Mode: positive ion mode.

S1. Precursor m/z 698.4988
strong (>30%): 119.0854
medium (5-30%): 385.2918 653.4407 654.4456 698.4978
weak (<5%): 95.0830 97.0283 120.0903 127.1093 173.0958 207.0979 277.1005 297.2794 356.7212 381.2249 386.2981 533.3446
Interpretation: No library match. No confident formula. Precursor loses C2H7N to 653.4407. Small ions: 119.0854 C9H11+. RT 18.4 min.

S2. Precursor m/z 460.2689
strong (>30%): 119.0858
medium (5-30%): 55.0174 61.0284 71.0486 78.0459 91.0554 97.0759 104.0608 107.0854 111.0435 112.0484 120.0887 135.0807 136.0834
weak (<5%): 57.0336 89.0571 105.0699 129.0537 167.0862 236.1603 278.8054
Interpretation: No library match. No confident formula. Small ions: 135.0807 C9H11O+, 119.0858 C9H11+, 111.0435 C6H7O2+, 107.0854 C8H11+, 97.0759 C5H9N2+, 71.0486 C4H7O+, 61.0284 C2H5O2+, 55.0174 C3H3O+. RT 18.3 min.

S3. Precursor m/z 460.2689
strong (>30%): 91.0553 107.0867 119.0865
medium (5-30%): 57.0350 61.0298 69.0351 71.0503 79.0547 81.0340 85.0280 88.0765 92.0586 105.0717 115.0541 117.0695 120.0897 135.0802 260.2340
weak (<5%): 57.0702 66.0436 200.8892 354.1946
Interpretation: Ion formula probably C26H38NO6+. A better scan would help confirm this. RT 18.5 min.

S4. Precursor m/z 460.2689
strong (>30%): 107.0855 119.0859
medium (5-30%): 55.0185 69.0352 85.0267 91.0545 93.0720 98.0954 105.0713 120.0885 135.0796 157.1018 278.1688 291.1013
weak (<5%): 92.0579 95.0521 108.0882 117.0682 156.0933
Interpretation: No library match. No confident formula. Small ions: 107.0855 C8H11+, 91.0545 C7H7+. RT 18.3 min.

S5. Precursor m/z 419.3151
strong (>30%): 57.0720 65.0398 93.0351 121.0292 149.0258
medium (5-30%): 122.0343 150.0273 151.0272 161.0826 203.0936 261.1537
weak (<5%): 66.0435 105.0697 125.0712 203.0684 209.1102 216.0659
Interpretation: Ion formula C26H43O4+; adduct and structure open. A better scan would help confirm this. Some main peaks are unassigned, so the spectrum may be mixed. RT 18.5 min.

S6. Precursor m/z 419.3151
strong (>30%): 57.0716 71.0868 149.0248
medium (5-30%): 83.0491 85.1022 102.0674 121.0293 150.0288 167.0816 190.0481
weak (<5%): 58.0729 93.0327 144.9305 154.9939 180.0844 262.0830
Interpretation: Ion formula C26H43O4+; adduct and structure open. A better scan would help confirm this. RT 18.2 min.

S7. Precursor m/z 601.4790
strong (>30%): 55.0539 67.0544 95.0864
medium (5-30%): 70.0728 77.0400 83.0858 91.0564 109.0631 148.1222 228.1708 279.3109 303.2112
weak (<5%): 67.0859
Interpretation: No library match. No confident formula. Small ions: 83.0858 C6H11+, 67.0544 C5H7+, 55.0539 C4H7+. RT 18.3 min.

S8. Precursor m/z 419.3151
strong (>30%): 57.0701 71.0859 149.0231
medium (5-30%): 85.1016 150.0261
weak (<5%): 58.0732 69.0697 72.0882 87.0433 94.0352 121.0261 151.0287 153.0691 181.1233 201.0366 246.2205 292.1280 302.1839
Interpretation: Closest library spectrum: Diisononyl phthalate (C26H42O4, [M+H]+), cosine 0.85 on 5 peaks; too weak to name it. Candidate ion formulas, none certain: C26H43O4+ 0.81. Under C26H43O4+: peaks explained: 149.0231 C8H5O3+, 85.1016 C6H13+, 71.0859 C5H11+, 57.0701 C4H9+. RT 18.3 min.

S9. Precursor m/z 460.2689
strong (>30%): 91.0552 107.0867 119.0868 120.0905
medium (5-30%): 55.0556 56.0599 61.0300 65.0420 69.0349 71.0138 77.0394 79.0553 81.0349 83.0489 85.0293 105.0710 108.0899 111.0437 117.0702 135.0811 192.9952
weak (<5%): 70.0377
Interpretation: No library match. No confident formula. Small ions: 111.0437 C6H7O2+, 83.0489 C5H7O+. RT 18.3 min.

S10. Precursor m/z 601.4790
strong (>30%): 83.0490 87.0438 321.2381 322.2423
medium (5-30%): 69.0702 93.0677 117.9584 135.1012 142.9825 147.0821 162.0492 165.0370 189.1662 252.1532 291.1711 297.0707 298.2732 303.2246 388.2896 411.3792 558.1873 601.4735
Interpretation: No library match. No confident formula. Small ions: 135.1012 C6H15O3+, 87.0438 C4H7O2+, 83.0490 C5H7O+, 69.0702 C5H9+. RT 18.3 min.

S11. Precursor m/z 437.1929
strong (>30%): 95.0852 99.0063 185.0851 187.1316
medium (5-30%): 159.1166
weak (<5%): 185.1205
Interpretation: Ion formula probably C24H30NaO6+. A better scan would help confirm this. RT 18.4 min.

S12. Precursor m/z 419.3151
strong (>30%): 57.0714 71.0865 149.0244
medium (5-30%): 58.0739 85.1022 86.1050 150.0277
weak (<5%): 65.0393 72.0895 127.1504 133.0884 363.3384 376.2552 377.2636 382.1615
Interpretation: Ion formula C26H43O4+; adduct and structure open. A better scan would help confirm this. RT 18.5 min.

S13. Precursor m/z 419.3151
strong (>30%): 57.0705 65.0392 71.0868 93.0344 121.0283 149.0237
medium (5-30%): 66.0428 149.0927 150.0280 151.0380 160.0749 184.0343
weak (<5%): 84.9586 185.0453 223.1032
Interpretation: Likely formula C26H42O4 ([M+H]+, ion C26H43O4+). A better scan would help confirm this. (p = 0.87). RT 18.4 min.
Peaks: 151.0380 = C8H7O3+; 149.0237 = C8H5O3+; 121.0283 = C7H5O2+; 65.0392 = C5H5+; 57.0705 = C4H9+
Structure candidates for C26H42O4 [M+H]+, most likely first: Diisononyl phthalate, CC(C)CCCCCCOC(=O)c1ccccc1C(=O)OCCCCCCC(C)C, p=0.20; Octyl decyl phthalate, CCCCCCCCCCOC(=O)c1ccccc1C(=O)OCCCCCCCC, p=0.07; Dinonyl phthalate, CCCCCCCCCOC(=O)c1ccccc1C(=O)OCCCCCCCCC, p=0.05; something else, p=0.68

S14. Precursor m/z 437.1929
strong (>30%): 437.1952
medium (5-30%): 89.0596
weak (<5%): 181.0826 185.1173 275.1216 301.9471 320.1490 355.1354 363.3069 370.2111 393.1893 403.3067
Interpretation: Ion formula probably C24H30NaO6+. A better scan would help confirm this. RT 18.2 min.

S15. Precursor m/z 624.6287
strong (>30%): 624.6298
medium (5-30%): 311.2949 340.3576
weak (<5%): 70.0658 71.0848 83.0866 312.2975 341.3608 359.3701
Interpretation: [M+H]+ of C40H81NO3; a weak lead is 2-[2-hydroxyethyl(octadecyl)amino]ethyl octadecanoate, CCCCCCCCCCCCCCCCCCN(CCO)CCOC(=O)CCCCCCCCCCCCCCCCC or something close to it. (p = 0.70). RT 18.2 min.
Peaks: 624.6298 = precursor; 340.3576 = C22H46NO+; 311.2949 = C20H39O2+; 71.0848 = C5H11+; 70.0658 = C4H8N+
Structure candidates for C40H81NO3 [M+H]+, most likely first: 2-[2-hydroxyethyl(octadecyl)amino]ethyl octadecanoate, CCCCCCCCCCCCCCCCCCN(CCO)CCOC(=O)CCCCCCCCCCCCCCCCC, p=0.70; something else, p=0.30

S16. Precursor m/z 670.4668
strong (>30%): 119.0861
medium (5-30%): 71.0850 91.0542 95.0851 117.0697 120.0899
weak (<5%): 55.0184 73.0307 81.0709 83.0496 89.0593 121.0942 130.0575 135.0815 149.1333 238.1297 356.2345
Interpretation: Ion formula probably C40H64NO7+. A better scan would help confirm this. (p = 0.75). RT 18.5 min.
Peaks: 149.1333 = C11H17+; 119.0861 = C9H11+; 117.0697 = C9H9+; 95.0851 = C7H11+; 91.0542 = C7H7+; 71.0850 = C5H11+; 55.0184 = C3H3O+

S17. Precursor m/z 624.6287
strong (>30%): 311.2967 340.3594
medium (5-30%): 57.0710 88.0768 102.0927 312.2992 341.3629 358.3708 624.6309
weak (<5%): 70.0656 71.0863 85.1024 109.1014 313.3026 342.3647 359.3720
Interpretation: Ion formula C40H82NO3+; adduct and structure open. A better scan would help confirm this. RT 18.4 min.

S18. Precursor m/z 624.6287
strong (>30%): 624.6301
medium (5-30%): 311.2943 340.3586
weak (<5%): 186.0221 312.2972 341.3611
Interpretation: Ion formula C40H82NO3+; adduct and structure open. RT 18.4 min.

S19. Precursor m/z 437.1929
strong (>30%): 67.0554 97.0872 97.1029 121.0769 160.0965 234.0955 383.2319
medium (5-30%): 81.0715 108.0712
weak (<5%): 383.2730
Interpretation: Ion formula probably C24H30NaO6+. A better scan would help confirm this. Some main peaks are unassigned, so the spectrum may be mixed. RT 18.3 min.

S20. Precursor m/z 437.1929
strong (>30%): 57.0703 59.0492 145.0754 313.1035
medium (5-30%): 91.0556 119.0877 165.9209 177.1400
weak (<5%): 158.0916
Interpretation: [M+Na]+ of C24H30O6; best candidate, uncertain: Eplerenone, COC(=O)C1CC2=CC(=O)CCC2(C)C23OC2CC2(C)C(CCC24CCC(=O)O4)C13. A better scan would help confirm this. (p = 0.60). RT 18.3 min.
Peaks: 313.1035 = C16H18NaO5+; 59.0492 = C3H7O+; 57.0703 = C4H9+
Structure candidates for C24H30O6 [M+Na]+, most likely first: Eplerenone, COC(=O)C1CC2=CC(=O)CCC2(C)C23OC2CC2(C)C(CCC24CCC(=O)O4)C13, p=0.60; something else, p=0.40

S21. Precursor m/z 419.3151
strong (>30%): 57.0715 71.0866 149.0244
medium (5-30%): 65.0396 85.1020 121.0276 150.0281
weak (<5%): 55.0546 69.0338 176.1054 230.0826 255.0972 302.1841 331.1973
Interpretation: Ion formula C26H43O4+; adduct and structure open. A better scan would help confirm this. RT 18.5 min.

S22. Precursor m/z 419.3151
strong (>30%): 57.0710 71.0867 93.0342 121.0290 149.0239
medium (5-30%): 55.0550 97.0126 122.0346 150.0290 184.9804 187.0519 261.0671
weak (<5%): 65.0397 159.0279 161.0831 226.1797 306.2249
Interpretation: Likely formula C26H42O4 ([M+H]+, ion C26H43O4+). A better scan would help confirm this. (p = 0.93). RT 18.3 min.
Peaks: 149.0239 = C8H5O3+; 121.0290 = C7H5O2+; 93.0342 = C6H5O+; 55.0550 = C4H7+
Structure candidates for C26H42O4 [M+H]+, most likely first: Diisononyl phthalate, CC(C)CCCCCCOC(=O)c1ccccc1C(=O)OCCCCCCC(C)C, p=0.30; Bis(3,5,5-trimethylhexyl) phthalate, CC(CCOC(=O)c1ccccc1C(=O)OCCC(C)CC(C)(C)C)CC(C)(C)C, p=0.06; Octyl decyl phthalate, CCCCCCCCCCOC(=O)c1ccccc1C(=O)OCCCCCCCC, p=0.05; Dinonyl phthalate, CCCCCCCCCOC(=O)c1ccccc1C(=O)OCCCCCCCCC, p=0.03; CC(C)CCCCCCCOC(=O)c1ccccc1C(=O)OCCCCCC(C)C, p=0.03; something else, p=0.53

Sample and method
Species: Tolypocladium inflatum
Acquired on: 6545 Q-TOF LC/MS
Study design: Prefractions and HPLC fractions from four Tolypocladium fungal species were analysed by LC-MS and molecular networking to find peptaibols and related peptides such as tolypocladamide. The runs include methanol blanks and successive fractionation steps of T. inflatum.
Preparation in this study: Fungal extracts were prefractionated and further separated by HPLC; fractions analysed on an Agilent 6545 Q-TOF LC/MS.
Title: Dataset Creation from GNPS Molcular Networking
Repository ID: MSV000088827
